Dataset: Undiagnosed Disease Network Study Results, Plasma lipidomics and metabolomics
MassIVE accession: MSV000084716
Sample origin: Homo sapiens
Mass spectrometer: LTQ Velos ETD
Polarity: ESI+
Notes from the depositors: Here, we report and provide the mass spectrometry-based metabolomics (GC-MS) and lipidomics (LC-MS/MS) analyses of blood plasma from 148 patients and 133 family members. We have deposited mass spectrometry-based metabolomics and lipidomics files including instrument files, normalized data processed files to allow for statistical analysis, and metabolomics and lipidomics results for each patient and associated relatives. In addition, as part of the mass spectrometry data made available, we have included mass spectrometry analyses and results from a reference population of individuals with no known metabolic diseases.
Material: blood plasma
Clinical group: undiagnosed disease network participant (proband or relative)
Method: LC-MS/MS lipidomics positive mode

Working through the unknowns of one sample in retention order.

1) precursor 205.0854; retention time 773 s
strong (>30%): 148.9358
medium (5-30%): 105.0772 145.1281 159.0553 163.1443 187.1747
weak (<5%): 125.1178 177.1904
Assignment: Tentative composition C12H13O3+. A better scan would help confirm this. Some main peaks are unassigned, so the spectrum may be mixed.

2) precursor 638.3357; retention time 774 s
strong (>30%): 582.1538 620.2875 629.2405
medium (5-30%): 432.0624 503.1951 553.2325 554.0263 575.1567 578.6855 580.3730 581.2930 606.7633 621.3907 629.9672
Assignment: Tentative composition C33H54NO7P2+. This ion alone may not settle the call. Some main peaks are unassigned, so the spectrum may be mixed.

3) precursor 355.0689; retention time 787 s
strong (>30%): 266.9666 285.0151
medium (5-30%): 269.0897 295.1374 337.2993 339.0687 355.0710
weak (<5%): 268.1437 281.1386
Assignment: Likely siloxane background ion. A better scan would help confirm this.

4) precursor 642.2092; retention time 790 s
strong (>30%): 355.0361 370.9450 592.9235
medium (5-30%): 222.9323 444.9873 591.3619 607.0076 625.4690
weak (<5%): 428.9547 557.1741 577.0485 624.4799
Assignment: Likely siloxane background ion. A better scan would help confirm this.

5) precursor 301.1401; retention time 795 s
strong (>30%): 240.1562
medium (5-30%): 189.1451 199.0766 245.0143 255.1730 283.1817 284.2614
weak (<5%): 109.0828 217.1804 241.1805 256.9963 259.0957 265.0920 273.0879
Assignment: Composition C16H22NaO4+; not identified further. This ion alone may not settle the call.

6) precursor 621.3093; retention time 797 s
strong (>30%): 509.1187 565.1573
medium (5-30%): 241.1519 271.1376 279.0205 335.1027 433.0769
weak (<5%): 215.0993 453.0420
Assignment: Composition C33H51O7P2+; not identified further. A better scan would help confirm this. Some main peaks are unassigned, so the spectrum may be mixed.

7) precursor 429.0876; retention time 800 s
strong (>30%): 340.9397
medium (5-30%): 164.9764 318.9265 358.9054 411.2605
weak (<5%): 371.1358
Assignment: Likely siloxane background ion. A better scan would help confirm this.

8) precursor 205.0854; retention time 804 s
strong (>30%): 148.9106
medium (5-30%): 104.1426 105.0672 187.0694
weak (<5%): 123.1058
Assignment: Tentative composition C12H13O3+. A better scan would help confirm this. Some main peaks are unassigned, so the spectrum may be mixed.

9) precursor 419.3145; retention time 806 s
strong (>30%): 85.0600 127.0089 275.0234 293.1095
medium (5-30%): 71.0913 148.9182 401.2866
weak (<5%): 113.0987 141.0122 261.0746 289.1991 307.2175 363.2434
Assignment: Composition C26H43O4+; not identified further. A better scan would help confirm this. Some main peaks are unassigned, so the spectrum may be mixed.

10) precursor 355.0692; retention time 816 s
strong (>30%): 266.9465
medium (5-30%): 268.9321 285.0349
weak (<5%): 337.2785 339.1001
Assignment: Likely siloxane background ion. A better scan would help confirm this.

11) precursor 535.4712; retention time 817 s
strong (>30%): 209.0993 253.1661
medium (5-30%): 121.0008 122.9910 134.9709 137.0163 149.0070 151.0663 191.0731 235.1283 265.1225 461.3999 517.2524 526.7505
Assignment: Composition C34H63O4+; not identified further. A better scan would help confirm this. Some main peaks are unassigned, so the spectrum may be mixed.

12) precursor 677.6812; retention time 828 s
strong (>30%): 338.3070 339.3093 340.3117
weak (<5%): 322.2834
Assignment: Tentative composition C44H87N2O2+. The selected precursor is its M+2 isotope peak.

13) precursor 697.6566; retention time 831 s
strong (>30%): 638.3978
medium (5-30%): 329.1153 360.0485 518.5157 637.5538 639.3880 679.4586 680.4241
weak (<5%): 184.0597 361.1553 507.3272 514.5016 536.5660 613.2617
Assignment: Composition C44H86N2NaO2+; not identified further. This ion alone may not settle the call. Some main peaks are unassigned, so the spectrum may be mixed.

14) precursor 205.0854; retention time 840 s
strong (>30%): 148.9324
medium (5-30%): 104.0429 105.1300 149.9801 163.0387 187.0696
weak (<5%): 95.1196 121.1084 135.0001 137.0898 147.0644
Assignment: Tentative composition C12H13O3+. A better scan would help confirm this. Some main peaks are unassigned, so the spectrum may be mixed.

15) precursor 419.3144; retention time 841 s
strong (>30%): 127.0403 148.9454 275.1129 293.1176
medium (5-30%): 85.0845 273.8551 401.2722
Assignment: Composition C26H43O4+; not identified further. A better scan would help confirm this. Some main peaks are unassigned, so the spectrum may be mixed.
